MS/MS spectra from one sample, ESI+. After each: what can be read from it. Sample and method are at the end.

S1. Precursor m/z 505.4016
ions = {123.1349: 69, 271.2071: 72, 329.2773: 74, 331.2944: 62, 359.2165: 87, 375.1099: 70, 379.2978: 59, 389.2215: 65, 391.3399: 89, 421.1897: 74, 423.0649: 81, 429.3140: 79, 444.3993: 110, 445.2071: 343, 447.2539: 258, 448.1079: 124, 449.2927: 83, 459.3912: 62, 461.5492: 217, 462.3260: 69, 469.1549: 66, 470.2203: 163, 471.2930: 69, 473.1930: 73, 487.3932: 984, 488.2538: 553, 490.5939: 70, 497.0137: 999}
Tentative composition C30H53N2O4+. This scan alone may not settle the call. It comes off at 16.8 min.

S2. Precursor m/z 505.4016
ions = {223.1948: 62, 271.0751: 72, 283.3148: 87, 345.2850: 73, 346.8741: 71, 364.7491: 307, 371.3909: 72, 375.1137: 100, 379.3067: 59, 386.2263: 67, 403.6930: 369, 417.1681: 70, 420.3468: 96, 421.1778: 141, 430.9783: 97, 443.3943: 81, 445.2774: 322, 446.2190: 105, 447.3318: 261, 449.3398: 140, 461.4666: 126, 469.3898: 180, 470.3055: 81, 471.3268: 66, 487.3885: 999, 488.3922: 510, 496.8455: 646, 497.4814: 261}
Tentative composition C30H53N2O4+. This scan alone may not settle the call. It comes off at 17.5 min.

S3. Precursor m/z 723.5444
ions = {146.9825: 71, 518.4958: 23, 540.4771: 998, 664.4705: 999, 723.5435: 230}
A weak lead: SM 34:2;O2, C39H77N2O6P, [M+Na]+. Estimated probability 0.55. It comes off at 16.1 min.
Fragment ions: 146.9825 C2H5NaO4P+; 540.4771 C34H63NNaO2+; 664.4705 C36H68NNaO6P+; 723.5435 C39H77N2NaO6P+ (precursor)

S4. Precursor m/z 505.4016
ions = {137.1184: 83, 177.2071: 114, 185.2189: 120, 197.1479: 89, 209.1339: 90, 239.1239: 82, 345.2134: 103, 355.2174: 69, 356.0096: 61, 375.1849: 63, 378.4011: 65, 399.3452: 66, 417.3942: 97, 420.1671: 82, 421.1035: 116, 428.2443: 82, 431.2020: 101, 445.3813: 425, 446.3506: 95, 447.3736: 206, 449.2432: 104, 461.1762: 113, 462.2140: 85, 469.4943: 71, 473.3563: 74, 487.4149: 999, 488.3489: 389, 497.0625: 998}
Tentative composition C30H53N2O4+. This scan alone may not settle the call. It comes off at 16.3 min.

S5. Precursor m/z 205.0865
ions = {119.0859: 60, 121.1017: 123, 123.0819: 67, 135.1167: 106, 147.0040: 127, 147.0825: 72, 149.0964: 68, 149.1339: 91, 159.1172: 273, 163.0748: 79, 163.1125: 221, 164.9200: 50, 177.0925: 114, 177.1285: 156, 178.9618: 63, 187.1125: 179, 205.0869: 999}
Tentative composition C12H13O3+. This scan alone may not settle the call. It comes off at 16.2 min.

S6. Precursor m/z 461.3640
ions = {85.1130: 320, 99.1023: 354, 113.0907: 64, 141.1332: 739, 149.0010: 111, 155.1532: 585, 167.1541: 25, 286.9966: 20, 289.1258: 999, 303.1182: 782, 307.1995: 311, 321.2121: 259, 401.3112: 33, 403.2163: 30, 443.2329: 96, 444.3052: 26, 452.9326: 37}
Ion formula C29H49O4+; adduct and structure open. This scan alone may not settle the call. Much of the strong signal is not assigned to this ion. It comes off at 17.3 min.

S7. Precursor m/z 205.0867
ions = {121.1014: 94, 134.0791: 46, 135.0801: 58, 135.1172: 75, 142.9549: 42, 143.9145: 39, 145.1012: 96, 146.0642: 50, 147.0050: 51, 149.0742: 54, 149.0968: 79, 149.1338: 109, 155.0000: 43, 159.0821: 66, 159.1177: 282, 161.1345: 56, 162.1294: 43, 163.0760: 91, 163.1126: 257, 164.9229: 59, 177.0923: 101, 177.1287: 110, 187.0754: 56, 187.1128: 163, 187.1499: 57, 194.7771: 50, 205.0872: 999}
Tentative composition C12H13O3+. This scan alone may not settle the call. It comes off at 17.1 min.

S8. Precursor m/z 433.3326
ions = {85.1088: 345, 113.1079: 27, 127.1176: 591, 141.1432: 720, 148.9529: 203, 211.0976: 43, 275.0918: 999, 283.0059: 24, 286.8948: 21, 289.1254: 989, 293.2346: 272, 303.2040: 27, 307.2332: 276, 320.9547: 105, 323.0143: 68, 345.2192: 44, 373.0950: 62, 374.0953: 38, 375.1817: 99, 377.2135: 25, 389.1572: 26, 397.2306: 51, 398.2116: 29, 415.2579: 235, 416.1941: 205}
Tentative composition C27H45O4+. This scan alone may not settle the call. Much of the strong signal is not assigned to this ion. It comes off at 17.6 min.

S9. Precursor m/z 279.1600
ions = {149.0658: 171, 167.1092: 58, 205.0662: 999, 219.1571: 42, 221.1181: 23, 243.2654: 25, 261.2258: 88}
Tentative composition C16H23O4+. Much of the strong signal is not assigned to this ion. It comes off at 16.3 min.

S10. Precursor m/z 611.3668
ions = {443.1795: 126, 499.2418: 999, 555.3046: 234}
Tentative composition C40H52O3P+. Estimated probability 0.66. It comes off at 16.2 min.
Chance of each structure for C40H51O3P [M+H]+: CC(C)(C)c1ccc(OP(Oc2ccc(-c3ccccc3)cc2)Oc2ccc(C(C)(C)C)cc2C(C)(C)C)c(C(C)(C)C)c1 (in silico): 10%; something else: 90%
Fragment ions: 443.1795 C28H28O3P+; 499.2418 C32H36O3P+; 555.3046 C36H44O3P+

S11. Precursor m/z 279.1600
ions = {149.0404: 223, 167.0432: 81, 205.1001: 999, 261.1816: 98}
Ion formula C16H23O4+; adduct and structure open. This scan alone may not settle the call. It comes off at 17.3 min.

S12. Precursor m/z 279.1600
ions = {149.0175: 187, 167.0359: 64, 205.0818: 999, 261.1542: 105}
Tentative composition C16H23O4+. Much of the strong signal is not assigned to this ion. It comes off at 16.8 min.

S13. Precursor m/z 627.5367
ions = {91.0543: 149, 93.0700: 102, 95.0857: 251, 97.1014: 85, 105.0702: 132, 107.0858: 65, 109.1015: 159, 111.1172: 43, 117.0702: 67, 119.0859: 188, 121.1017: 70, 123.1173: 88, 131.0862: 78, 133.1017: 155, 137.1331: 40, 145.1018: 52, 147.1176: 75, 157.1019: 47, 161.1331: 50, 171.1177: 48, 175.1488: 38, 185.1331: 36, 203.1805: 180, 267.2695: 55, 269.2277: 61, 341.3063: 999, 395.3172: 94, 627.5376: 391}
Tentative composition C41H71O4+. It comes off at 16.7 min.
Fragment ions: 91.0543 C7H7+; 93.0700 C7H9+; 95.0857 C7H11+; 97.1014 C7H13+; 105.0702 C8H9+; 107.0858 C8H11+; 109.1015 C8H13+; 111.1172 C8H15+; 117.0702 C9H9+; 119.0859 C9H11+; 121.1017 C9H13+; 123.1173 C9H15+; 131.0862 C10H11+; 133.1017 C10H13+; 137.1331 C10H17+; 145.1018 C11H13+; 147.1176 C11H15+; 157.1019 C12H13+; 161.1331 C12H17+; 171.1177 C13H15+; 203.1805 C15H23+; 267.2695 C18H35O+; 269.2277 C20H29+; 341.3063 C21H41O3+; 395.3172 C24H43O4+; 627.5376 C41H71O4+ (precursor)

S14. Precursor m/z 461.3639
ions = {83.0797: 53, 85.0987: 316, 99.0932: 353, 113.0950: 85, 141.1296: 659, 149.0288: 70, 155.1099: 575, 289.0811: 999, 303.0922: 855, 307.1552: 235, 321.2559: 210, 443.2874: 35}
Tentative composition C29H49O4+. This scan alone may not settle the call. Much of the strong signal is not assigned to this ion. It comes off at 16.6 min.

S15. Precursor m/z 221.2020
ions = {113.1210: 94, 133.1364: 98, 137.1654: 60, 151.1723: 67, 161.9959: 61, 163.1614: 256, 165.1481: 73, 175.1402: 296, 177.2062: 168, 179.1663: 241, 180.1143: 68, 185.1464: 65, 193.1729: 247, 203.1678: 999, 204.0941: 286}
Tentative composition C14H25N2+. It comes off at 17.4 min.

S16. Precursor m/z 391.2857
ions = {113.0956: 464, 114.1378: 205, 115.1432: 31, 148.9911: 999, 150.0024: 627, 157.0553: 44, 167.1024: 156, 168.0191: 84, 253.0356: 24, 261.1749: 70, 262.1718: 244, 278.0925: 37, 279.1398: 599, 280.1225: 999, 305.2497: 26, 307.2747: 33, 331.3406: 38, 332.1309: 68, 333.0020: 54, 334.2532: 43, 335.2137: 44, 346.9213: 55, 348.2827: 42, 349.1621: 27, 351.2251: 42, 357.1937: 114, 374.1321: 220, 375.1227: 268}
Tentative composition C24H39O4+. This scan alone may not settle the call. Much of the strong signal is not assigned to this ion. It comes off at 17.7 min.

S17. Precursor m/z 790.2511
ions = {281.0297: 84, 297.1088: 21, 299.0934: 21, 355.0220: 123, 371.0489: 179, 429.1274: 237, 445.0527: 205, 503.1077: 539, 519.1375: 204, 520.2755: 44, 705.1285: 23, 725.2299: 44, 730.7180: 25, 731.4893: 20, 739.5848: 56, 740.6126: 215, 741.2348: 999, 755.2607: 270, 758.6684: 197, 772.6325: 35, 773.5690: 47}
Reads as siloxane background ion. This scan alone may not settle the call. Estimated probability 0.93. It comes off at 17.0 min.

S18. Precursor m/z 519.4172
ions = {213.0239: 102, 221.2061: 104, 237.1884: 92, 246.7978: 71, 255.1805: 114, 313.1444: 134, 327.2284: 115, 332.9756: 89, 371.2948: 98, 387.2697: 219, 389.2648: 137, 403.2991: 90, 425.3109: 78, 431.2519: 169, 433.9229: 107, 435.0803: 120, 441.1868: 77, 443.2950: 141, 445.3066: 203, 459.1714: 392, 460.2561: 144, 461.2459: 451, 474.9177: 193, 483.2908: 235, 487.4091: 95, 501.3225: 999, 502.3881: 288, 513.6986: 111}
Tentative composition C31H55N2O4+. This scan alone may not settle the call. It comes off at 16.7 min.

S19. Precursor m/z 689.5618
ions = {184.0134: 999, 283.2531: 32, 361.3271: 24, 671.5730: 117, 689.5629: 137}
Tentative composition C38H78N2O6P+. Estimated probability 0.51. It comes off at 17.0 min.

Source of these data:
Acquired on: LTQ Velos ETD
Preparation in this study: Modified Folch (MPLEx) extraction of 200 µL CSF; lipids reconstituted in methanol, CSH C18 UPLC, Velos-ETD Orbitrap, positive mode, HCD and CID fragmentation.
Run type: pooled QC
Method: lipidomics LC-MS/MS positive mode
Dataset: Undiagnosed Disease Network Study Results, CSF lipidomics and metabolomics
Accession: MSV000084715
